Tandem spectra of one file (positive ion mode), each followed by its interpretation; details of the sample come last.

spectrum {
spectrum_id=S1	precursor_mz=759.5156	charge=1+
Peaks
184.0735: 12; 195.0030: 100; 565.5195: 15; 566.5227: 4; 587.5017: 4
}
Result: Ion formula probably C39H77NaO10P+. Retention time: 646 s.
Peak assignments: m/z 184.0735 C9H12O4+•; m/z 195.0030 C3H9NaO6P+; m/z 565.5195 C36H69O4+

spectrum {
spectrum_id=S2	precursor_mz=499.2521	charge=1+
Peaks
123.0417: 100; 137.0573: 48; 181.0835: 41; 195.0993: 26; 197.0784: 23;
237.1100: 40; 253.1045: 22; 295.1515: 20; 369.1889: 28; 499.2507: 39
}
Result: Tentative formulas, best first: C23H40NaO10+, score 0.31. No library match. Retention time: 563 s.

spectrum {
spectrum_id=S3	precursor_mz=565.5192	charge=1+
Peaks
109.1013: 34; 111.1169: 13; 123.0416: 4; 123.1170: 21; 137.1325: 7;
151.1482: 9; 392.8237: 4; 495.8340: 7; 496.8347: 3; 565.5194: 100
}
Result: Tentative formulas, best first: C36H69O4+, score 0.58. Top candidate: [M+H]+ of C36H68O4. Assuming C36H69O4+: peaks explained: 151.1482 C11H19+, 137.1325 C10H17+, 123.1170 C9H15+, 111.1169 C8H15+, 109.1013 C8H13+. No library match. Retention time: 646 s.

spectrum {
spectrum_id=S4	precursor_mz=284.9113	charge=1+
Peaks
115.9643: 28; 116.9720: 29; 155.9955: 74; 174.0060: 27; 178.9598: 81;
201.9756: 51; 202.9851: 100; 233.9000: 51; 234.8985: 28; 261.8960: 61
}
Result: Likely inorganic or metal-containing ion. Retention time: 648 s.

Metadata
MS platform: Q Exactive
Study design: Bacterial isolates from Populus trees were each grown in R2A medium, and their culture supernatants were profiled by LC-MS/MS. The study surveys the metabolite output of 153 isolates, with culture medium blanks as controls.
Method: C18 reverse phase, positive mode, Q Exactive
Run type: pooled QC
Study: Populus trees 153 microbial isolates
